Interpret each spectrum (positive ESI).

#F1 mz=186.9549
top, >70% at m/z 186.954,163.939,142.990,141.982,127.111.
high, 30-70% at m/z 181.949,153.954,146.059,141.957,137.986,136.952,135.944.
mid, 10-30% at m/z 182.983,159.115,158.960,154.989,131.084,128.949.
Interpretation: Likely inorganic or metal-containing ion. Confidence 0.80. RT 6.4 min.

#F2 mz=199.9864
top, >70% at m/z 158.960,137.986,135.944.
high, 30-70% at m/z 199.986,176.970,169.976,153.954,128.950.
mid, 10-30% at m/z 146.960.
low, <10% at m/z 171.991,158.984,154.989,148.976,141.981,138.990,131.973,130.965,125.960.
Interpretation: Likely inorganic or metal-containing ion. Confidence 0.80. RT 6.4 min.

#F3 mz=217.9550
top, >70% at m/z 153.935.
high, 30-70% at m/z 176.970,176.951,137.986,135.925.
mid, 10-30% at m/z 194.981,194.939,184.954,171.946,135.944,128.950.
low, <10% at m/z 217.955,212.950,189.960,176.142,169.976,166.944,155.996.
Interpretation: Likely inorganic or metal-containing ion. Confidence 0.80. RT 6.4 min.

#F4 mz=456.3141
top, >70% at m/z 131.069 [C6H11O3+].
mid, 10-30% at m/z 439.286 [C21H43O9+ loss of NH3],189.110 [C9H17O4+].
low, <10% at m/z 453.068,452.282,444.895,419.254,397.424,397.233,351.028,311.367,305.192,273.119,251.182,247.152 [C12H23O5+],233.172 [C12H25O4+],219.157,175.131 [C9H19O3+].
Interpretation: C21H46NO9+; most likely C21H42O9 as [M+NH4]+. No structure assigned. Confidence 0.83. RT 6.5 min.
Possible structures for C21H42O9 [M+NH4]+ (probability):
CC(O)COC(C)COC(C)COC(C)COC(C)COC(C)COC(C)C(=O)O (in silico) (0.19)
CC(O)COC(C)COC(C)COC(C)COC(C)COC(C)COCCC(=O)O (0.04)
none of these (0.77)

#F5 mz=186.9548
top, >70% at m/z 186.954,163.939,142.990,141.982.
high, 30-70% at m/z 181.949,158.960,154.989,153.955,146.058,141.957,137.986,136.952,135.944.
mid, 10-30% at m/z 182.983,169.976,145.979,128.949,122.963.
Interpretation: Likely inorganic or metal-containing ion. Confidence 0.80. RT 6.5 min.

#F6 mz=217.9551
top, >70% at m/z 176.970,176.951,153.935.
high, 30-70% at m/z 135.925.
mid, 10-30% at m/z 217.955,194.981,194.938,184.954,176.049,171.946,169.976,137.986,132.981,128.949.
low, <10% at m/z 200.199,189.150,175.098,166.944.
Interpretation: Likely inorganic or metal-containing ion. Confidence 0.80. RT 6.5 min.

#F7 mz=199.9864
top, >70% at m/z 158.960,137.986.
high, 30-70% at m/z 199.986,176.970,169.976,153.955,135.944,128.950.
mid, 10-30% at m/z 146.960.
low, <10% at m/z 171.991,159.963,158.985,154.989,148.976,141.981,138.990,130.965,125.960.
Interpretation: Likely inorganic or metal-containing ion. Confidence 0.80. RT 6.5 min.

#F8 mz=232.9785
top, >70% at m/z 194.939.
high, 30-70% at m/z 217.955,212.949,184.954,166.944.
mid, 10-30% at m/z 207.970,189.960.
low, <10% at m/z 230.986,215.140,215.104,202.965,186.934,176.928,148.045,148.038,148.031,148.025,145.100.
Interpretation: Likely inorganic or metal-containing ion. Confidence 0.80. RT 6.6 min.

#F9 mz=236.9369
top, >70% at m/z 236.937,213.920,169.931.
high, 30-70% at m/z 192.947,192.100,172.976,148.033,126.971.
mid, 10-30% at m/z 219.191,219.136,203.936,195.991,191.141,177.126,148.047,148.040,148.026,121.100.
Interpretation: Likely inorganic or metal-containing ion. This scan alone may not settle the call. Confidence 0.78. RT 6.6 min.

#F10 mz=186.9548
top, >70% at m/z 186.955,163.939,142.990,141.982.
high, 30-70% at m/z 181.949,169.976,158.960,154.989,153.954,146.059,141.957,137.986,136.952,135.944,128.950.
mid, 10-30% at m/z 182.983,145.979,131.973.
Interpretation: Likely inorganic or metal-containing ion. Confidence 0.80. RT 6.6 min.

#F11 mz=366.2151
top, >70% at m/z 366.214 [precursor].
high, 30-70% at m/z 212.116 [C13H14N3+].
low, <10% at m/z 348.250,348.204 [C22H26N3O+ loss of H2O],325.164,325.093,307.155,250.131 [C16H16N3+],245.044,195.090 [C13H11N2+],148.058,148.051,148.044,148.038 [C8H6NO2+],148.031,148.024,148.018,134.058 [C8H8NO+].
Interpretation: Best ion formula, uncertain: C22H28N3O2+. Confidence 0.60. RT 6.6 min.

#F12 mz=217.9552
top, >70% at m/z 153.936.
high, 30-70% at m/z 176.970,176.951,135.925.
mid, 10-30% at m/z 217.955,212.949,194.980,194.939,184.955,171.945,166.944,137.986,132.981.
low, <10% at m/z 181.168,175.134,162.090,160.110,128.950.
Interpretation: Likely inorganic or metal-containing ion. Confidence 0.80. RT 6.6 min.

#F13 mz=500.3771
top, >70% at m/z 483.349 [C24H51O9+ loss of NH3],175.131 [C9H19O3+].
high, 30-70% at m/z 233.173 [C12H25O4+].
mid, 10-30% at m/z 500.377 [precursor],309.225 [C15H33O6+],291.213.
low, <10% at m/z 494.896,459.845,447.925,425.308 [C21H45O8+ loss of C3H9NO],398.015,367.266 [C18H39O7+],366.971,349.255,274.973,251.183 [C12H27O5+],237.743,158.116 [C8H16NO2+].
Interpretation: Tentatively PPG (8), CC(O)COC(C)COC(C)COC(C)COC(C)COC(C)COC(C)COC(C)CO or a related isomer (C24H50O9, [M+NH4]+). Confidence 0.56. RT 6.7 min.
Possible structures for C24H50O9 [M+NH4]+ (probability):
PPG (8), CC(O)COC(C)COC(C)COC(C)COC(C)COC(C)COC(C)COC(C)CO (0.32)
OCCCOCCCOCCCOCCCOCCCOCCCOCCCOCCCO (0.16)
none of these (0.52)

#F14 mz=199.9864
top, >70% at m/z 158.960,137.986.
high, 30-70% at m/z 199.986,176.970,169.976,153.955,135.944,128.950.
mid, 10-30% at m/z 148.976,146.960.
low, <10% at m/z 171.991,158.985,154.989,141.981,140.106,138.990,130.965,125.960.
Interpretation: Likely inorganic or metal-containing ion. Confidence 0.80. RT 6.7 min.

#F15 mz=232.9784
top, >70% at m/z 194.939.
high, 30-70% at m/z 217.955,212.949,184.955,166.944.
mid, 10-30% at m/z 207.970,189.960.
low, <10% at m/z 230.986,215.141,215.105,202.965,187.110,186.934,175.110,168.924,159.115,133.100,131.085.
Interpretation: Likely inorganic or metal-containing ion. Confidence 0.80. RT 6.7 min.

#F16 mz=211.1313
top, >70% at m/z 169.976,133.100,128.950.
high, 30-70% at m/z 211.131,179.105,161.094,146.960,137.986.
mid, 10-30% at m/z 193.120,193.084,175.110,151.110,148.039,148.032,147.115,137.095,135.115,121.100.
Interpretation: Ion formula C12H19O3+; adduct and structure open. RT 6.8 min.

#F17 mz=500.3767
top, >70% at m/z 483.349 [C24H51O9+ loss of NH3],175.131 [C9H19O3+].
high, 30-70% at m/z 233.173 [C12H25O4+].
mid, 10-30% at m/z 500.376 [precursor],309.224 [C15H33O6+],291.214,251.183 [C12H27O5+].
low, <10% at m/z 425.307,384.777,367.266,349.255,193.142,173.116,159.136,158.116,157.121.
Interpretation: Best ion formula, uncertain: C24H54NO9+. Confidence 0.60. RT 6.8 min.

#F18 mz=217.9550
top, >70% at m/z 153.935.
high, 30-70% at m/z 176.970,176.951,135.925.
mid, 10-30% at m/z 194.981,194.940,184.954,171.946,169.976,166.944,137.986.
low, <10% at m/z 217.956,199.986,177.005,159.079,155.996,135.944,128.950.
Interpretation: Likely inorganic or metal-containing ion. Confidence 0.80. RT 6.8 min.

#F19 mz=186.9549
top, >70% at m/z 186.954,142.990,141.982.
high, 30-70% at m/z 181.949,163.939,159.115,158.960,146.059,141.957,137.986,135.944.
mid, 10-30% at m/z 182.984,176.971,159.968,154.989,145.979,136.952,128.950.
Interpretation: Likely inorganic or metal-containing ion. Confidence 0.80. RT 6.8 min.

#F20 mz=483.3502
top, >70% at m/z 175.131 [C9H19O3+].
high, 30-70% at m/z 233.173 [C12H25O4+].
mid, 10-30% at m/z 483.343 [precursor],291.214 [C15H31O5+].
low, <10% at m/z 465.242,448.257,410.243,383.863,376.172,323.119,309.226,303.265 [C21H35O+],301.931,251.183 [C12H27O5+],222.085,206.963,157.120 [C9H17O2+],139.011.
Interpretation: Tentatively PPG (8), CC(O)COC(C)COC(C)COC(C)COC(C)COC(C)COC(C)COC(C)CO (C24H50O9, [M+H]+). Confidence 0.57. RT 6.8 min.

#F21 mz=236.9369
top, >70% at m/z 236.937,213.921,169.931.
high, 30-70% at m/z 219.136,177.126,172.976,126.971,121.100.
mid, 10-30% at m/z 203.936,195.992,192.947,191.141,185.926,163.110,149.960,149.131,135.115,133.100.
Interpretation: Likely inorganic or metal-containing ion. Confidence 0.80. RT 6.8 min.

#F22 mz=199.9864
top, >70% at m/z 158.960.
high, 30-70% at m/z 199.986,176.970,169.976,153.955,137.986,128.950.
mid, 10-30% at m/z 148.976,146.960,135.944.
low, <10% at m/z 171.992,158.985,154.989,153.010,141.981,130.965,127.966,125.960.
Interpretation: Likely inorganic or metal-containing ion. Confidence 0.80. RT 6.8 min.

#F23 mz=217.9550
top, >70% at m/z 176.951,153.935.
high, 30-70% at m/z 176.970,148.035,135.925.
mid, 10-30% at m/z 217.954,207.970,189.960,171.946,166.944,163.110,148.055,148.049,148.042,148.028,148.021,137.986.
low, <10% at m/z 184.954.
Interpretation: Likely inorganic or metal-containing ion. Confidence 0.80. RT 6.9 min.

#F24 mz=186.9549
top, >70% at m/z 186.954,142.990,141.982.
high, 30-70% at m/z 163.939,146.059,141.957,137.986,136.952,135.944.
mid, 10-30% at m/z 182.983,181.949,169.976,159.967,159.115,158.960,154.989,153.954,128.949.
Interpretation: Likely inorganic or metal-containing ion. Confidence 0.80. RT 6.9 min.

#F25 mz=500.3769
top, >70% at m/z 483.349 [C24H51O9+ loss of NH3],175.131 [C9H19O3+].
high, 30-70% at m/z 233.172 [C12H25O4+].
mid, 10-30% at m/z 291.214.
low, <10% at m/z 500.378 [precursor],485.920,453.388,438.658,384.295,354.340,349.255,347.868,309.225 [C15H33O6+],240.728,178.065,169.086,152.988,145.146.
Interpretation: Tentatively PPG (8), CC(O)COC(C)COC(C)COC(C)COC(C)COC(C)COC(C)COC(C)CO or a related isomer (C24H50O9, [M+NH4]+). This scan alone may not settle the call. Confidence 0.56. RT 7.0 min.

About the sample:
Instrument: Orbitrap Fusion
Preparation in this study: Positive mode LC-MS/MS on an Orbitrap Fusion; MS2 acquisition.
Method: positive mode, MS2, Orbitrap Fusion
Project: DOM Interlab-LCMS 2021 - lab20
Tags: Marine DOM, algal extracts, interlab study
Accession: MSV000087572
